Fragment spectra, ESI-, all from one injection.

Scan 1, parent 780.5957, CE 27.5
466.3295 9 C23H49NO6P-
448.3186 7 C23H47NO5P-
331.3047 4
331.2646 100 C22H35O2-
287.2744 5 C21H35-
91.9767 10
What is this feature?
Probably PE O-40:4, C45H84NO7P, as [M-H]-. Estimated probability 0.79. Elutes at 861 s.

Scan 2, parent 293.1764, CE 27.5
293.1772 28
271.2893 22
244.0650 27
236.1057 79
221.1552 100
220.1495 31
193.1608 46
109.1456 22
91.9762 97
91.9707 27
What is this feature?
Best ion formula, uncertain: C17H25O4-. The call may need more than this one scan. Elutes at 873 s.

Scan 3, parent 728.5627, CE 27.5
464.3148 6 C23H47NO6P-
446.3005 5
309.2794 4
281.2486 100 C18H33O2-
91.9735 8
Identity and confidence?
Best ion formula, uncertain: C41H79NO7P-. Estimated probability 0.66. Elutes at 870 s.

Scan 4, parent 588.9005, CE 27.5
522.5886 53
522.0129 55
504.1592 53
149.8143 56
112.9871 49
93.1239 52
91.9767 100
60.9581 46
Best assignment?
Reads as inorganic or metal-containing ion. Estimated probability 0.65. Elutes at 864 s.

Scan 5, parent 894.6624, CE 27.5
834.6378 9 C49H89NO7P-
548.4075 15 C29H59NO6P-
527.2063 6
353.1607 6
303.2329 100 C20H31O2-
259.2437 7 C19H31-
211.0791 5
94.0964 4
91.9766 21
Best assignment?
Tentatively the lipid PC O-42:5 (C50H92NO7P, [M+HCOO]-). Estimated probability 0.51. Elutes at 876 s.

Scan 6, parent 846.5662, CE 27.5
778.5865 5
492.3450 17
474.3374 5
303.2332 100
259.2436 10 C19H31-
91.9788 4
91.9726 7
Annotation?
Tentatively the lipid PE O-40:5 (C45H82NO7P, [M-H+HCOONa]-). This ion alone may not settle the call. Estimated probability 0.62. Elutes at 883 s.

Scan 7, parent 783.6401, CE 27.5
783.6360 67 precursor
683.5624 15
614.7055 15
571.3414 11
496.1825 11
285.0118 12
168.0438 100 C4H11NO4P-
91.9738 38
78.9595 28 O3P-
77.9597 10
Best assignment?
Best ion formula, uncertain: C45H88N2O6P-. This ion alone may not settle the call. Estimated probability 0.67. Elutes at 870 s.

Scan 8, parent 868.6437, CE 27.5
808.6254 7 C47H87NO7P-
522.3934 14 C27H57NO6P-
504.3865 5 C27H55NO5P-
303.2330 100 C20H31O2-
259.2441 8 C19H31-
91.9777 9
91.9714 3
What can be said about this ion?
Probably PC O-40:4, C48H90NO7P, as [M+HCOO]-. Estimated probability 0.71. Elutes at 886 s.

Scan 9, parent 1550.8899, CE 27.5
1482.9020 100
1175.8219 32
972.7424 14
789.6467 7
328.0647 27
306.0832 51
198.8559 4
158.0463 4 C6H8NO4-
154.0525 4 C7H8NO3-
113.0253 5 C5H5O3-
What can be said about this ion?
Tentatively CCCCCCCCCCCCCC=CC(O)C(COC1OC(CO)C(OC2OC(CO)C(OC3OC(CO)C(O)C(O)C3NC(C)=O)C(OC3(C(=O)O)CC(O)C(NC(=O)CO)C(C(O)C(O)CO)O3)C2O)C(O)C1O)NC(=O)CCCCCCCCCCCCCCCCCCCCCCC or a related isomer (C73H133N3O27, [M-H+HCOONa]-). This ion alone may not settle the call. Estimated probability 0.51. Elutes at 892 s.

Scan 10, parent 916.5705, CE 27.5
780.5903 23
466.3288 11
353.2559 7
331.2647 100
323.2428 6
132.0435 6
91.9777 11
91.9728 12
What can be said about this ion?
Best ion formula, uncertain: C49H82F3NO9P-. This ion alone may not settle the call. Estimated probability 0.82. Elutes at 864 s.

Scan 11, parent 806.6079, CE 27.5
520.3755 15 C27H55NO6P-
403.7972 5
303.2329 100 C20H31O2-
259.2436 8 C19H31-
239.2711 5
164.2099 5
99.9040 4
91.9775 10
Annotation?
Ion C47H85NO7P-, likely [M-H]- of C47H86NO7P; structure open. Estimated probability 0.83. Elutes at 892 s.

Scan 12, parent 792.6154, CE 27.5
732.5951 8 C41H83NO7P-
554.6942 6
494.3644 9 C25H53NO6P-
255.2332 100 C16H31O2-
119.8328 5
91.9727 14
What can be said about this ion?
Tentatively the lipid PC O-33:0 (C41H84NO7P, [M+CH3COO]-). This scan alone may not settle the call. Estimated probability 0.67. Elutes at 870 s.

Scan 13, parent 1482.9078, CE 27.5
1482.9170 100 precursor
1385.8954 24 C69H129N2O25-
1175.7997 22
1167.6050 19
1105.6173 20
1096.7557 21
645.1417 19
596.9094 19
306.0823 61
218.0674 21 C8H12NO6-
Which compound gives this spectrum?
Best ion formula, uncertain: C73H132N3O27-. This scan alone may not settle the call. Estimated probability 0.71. Elutes at 870 s.
Ranked candidates for C73H133N3O27 [M-H]-: CCCCCCCCCCCCCC=CC(O)C(COC1OC(CO)C(OC2OC(CO)C(OC3OC(CO)C(O)C(O)C3NC(C)=O)C(OC3(C(=O)O)CC(O)C(NC(=O)CO)C(C(O)C(O)CO)O3)C2O)C(O)C1O)NC(=O)CCCCCCCCCCCCCCCCCCCCCCC, p=14% | GM2 t18:0/24:1, CCCCCCCCC=CCCCCCCCCCCCCCC(=O)NC(COC1OC(CO)C(OC2OC(CO)C(OC3OC(CO)C(O)C(O)C3NC(C)=O)C(OC3(C(=O)O)CC(O)C(NC(C)=O)C(C(O)C(O)CO)O3)C2O)C(O)C1O)C(O)C(O)CCCCCCCCCCCCCC, p=3% | other, p=83%

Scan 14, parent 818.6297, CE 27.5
758.6118 21 C43H85NO7P-
283.2637 33 C18H35O2-
281.2491 100 C18H33O2-
255.2345 9 C16H31O2-
103.1057 5
91.9737 22
Identity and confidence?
Tentatively the lipid PC O-36:1 (C44H88NO7P, [M+HCOO]-). Estimated probability 0.58. Elutes at 874 s.

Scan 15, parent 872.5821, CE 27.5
804.5864 20
494.3603 19
441.1510 9
327.2324 29
303.2328 100
286.8467 9
283.2426 21
279.2299 11 C16H32NaO2-
196.1461 9
91.9769 37
Identity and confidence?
Tentatively the lipid PE O-42:6 (C47H84NO7P, [M-H+HCOONa]-). This ion alone may not settle the call. Estimated probability 0.64. Elutes at 874 s.

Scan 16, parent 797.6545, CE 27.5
797.6548 100 precursor
168.0442 98 C4H11NO4P-
78.9593 33 O3P-
Identity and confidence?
Probably SM 41:2;O2, C46H91N2O6P, as [M-H]-. Estimated probability 0.85. Elutes at 885 s.

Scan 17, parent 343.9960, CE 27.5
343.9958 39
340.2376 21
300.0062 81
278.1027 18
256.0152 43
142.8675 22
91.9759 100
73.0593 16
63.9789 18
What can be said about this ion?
Losses from the precursor: CO2 to 300.0062. Candidate ion formulas, none certain: C7H11N3O9PS- (54% of fragment height). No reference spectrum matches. Elutes at 864 s.

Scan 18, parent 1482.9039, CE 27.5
1482.9039 95 precursor
1175.8142 24
972.7397 11
648.6307 9
306.0832 100 C11H16NO9-
262.0935 10 C10H16NO7-
218.0672 7 C8H12NO6-
158.0470 20 C6H8NO4-
116.0368 8 C4H6NO3-
113.0260 10 C5H5O3-
Which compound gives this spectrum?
Best ion formula, uncertain: C73H132N3O27-. Estimated probability 0.86. Elutes at 892 s.

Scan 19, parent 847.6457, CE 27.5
797.6551 100
657.4365 7
492.3449 10
403.6607 7
304.2364 45
303.2338 67 C20H31O2-
259.2435 8 C19H31-
168.0440 35
91.9747 28
78.9595 8
What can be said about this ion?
Probably SM 42:2;O2, C47H93N2O6P, as [M+Cl]-. Estimated probability 0.74. The spectrum may be mixed. Elutes at 886 s.

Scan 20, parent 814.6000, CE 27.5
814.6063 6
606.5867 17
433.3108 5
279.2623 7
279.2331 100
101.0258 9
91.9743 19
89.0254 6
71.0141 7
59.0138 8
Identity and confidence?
Fragments with one fitting formula: 89.0254 C3H5O3-, 71.0141 C3H3O2-, 59.0138 C2H3O2-. Formula: undetermined. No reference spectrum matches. Elutes at 876 s.

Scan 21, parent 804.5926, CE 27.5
518.3632 17 C27H53NO6P-
500.3536 7 C27H51NO5P-
494.3645 6
448.9176 5
327.2338 8
303.2332 100 C20H31O2-
281.2490 8 C18H33O2-
259.2439 8 C19H31-
91.9783 7
91.9724 8
Best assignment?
Ion C47H83NO7P-, likely [M-H]- of C47H84NO7P; structure open. Estimated probability 0.88. Elutes at 870 s.

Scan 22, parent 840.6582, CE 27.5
783.0575 16
632.6007 100 C41H78NO3-
259.8264 17
119.0366 48
113.0255 40 C5H5O3-
101.0256 44 C4H5O3-
91.9747 64
89.0251 63 C3H5O3-
71.0139 35 C3H3O2-
59.0137 53 C2H3O2-
What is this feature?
Best ion formula, uncertain: C48H90NO10-. Estimated probability 0.65. Elutes at 892 s.

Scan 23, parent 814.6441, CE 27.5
606.5834 100 C39H76NO3-
279.2334 53 C18H31O2-
119.0364 37 C4H7O4-
113.0254 27 C5H5O3-
101.0255 58 C4H5O3-
91.9784 79
91.9720 48
89.0253 79 C3H5O3-
71.0140 44 C3H3O2-
59.0136 52 C2H3O2-
What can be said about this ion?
Best ion formula, uncertain: C46H88NO10-. This ion alone may not settle the call. Estimated probability 0.84. Elutes at 870 s.

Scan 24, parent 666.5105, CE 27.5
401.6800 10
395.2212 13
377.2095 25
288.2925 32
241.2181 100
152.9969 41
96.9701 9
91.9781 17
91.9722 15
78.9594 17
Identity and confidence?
Candidate ion formulas, none certain: C35H73NO8P- (73% of fragment height). If C35H73NO8P-: assigned ions: 395.2212 C18H36O7P-, 288.2925 C17H38NO2-, 241.2181 C15H29O2-, 152.9969 C3H6O5P-, 96.9701 H2O4P-, 78.9594 O3P-. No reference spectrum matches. Elutes at 889 s.

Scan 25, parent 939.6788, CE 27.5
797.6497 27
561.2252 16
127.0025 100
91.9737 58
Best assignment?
Best ion formula, uncertain: C50H97N2NaO10P-. This ion alone may not settle the call. Elutes at 892 s.

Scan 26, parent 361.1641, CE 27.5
293.1762 22
236.1058 100 C13H16O4-•
221.1554 64 C14H21O2-
220.1480 10
168.1832 5
91.9767 7
71.0141 10 C3H3O2-
Identity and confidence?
Best ion formula, uncertain: C18H26NaO6-. This ion alone may not settle the call. Estimated probability 0.62. Elutes at 867 s.

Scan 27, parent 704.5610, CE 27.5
634.5294 4
559.9203 4
518.7892 4
466.3287 8 C23H49NO6P-
412.4761 4
392.3760 4
364.3201 4
255.2335 100 C16H31O2-
91.9789 11
91.9726 14
What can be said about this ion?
Tentatively the lipid PE O-34:0 (C39H80NO7P, [M-H]-). The call may need more than this one scan. Estimated probability 0.50. Elutes at 886 s.

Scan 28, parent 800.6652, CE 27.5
638.6064 25 C44H78O2-•
394.3699 55 C25H48NO2-
382.3679 18 C24H48NO2-
119.0363 55 C4H7O4-
113.0257 39 C5H5O3-
101.0255 62 C4H5O3-
91.9782 15
89.0250 100 C3H5O3-
71.0138 59 C3H3O2-
59.0137 87 C2H3O2-
Identity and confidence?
Tentatively the lipid HexCer 40:0;O3 (C46H91NO9, [M-H]-). Estimated probability 0.65. Elutes at 873 s.

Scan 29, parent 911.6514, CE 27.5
788.4670 8
783.6354 14
458.3042 9
449.0566 9
262.1810 8
213.7862 7
112.9872 100 C4HO4-
91.9781 16
91.9723 13
77.9314 6
Annotation?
Best ion formula, uncertain: C48H93N2NaO10P-. This ion alone may not settle the call. Estimated probability 0.53. Elutes at 876 s.

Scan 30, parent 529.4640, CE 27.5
529.4627 100 precursor
350.3950 1
311.2947 1 C20H39O2-
91.9789 1
91.9730 1
What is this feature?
Best ion formula, uncertain: C35H61O3-. This scan alone may not settle the call. Estimated probability 0.70. Elutes at 870 s.
Ranked candidates for C35H62O3 [M-H]-: Irganox 1076, CCCCCCCCCCCCCCCCCCOC(=O)CCc1cc(C(C)(C)C)c(O)c(C(C)(C)C)c1, p=16% | octadecyl 3-(2,6-ditert-butyl-4-hydroxyphenyl)propanoate, CCCCCCCCCCCCCCCCCCOC(=O)CCc1c(C(C)(C)C)cc(O)cc1C(C)(C)C, p=6% | octadecyl 3-(2,3-ditert-butyl-4-hydroxyphenyl)propanoate, CCCCCCCCCCCCCCCCCCOC(=O)CCc1ccc(O)c(C(C)(C)C)c1C(C)(C)C, p=4% | other, p=74%

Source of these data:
Organism or sample type: Mus musculus
Mass spectrometer: Thermo Q Exactive Orbitrap
Medium: high-fat diet
Treatment: vehicle
Material: blood plasma
Sample: sample source: Plasma; chromatography: Reversed phase; Thermo Acclaim C30 (150 x 2.1mm,3um); diet: HFD
Title: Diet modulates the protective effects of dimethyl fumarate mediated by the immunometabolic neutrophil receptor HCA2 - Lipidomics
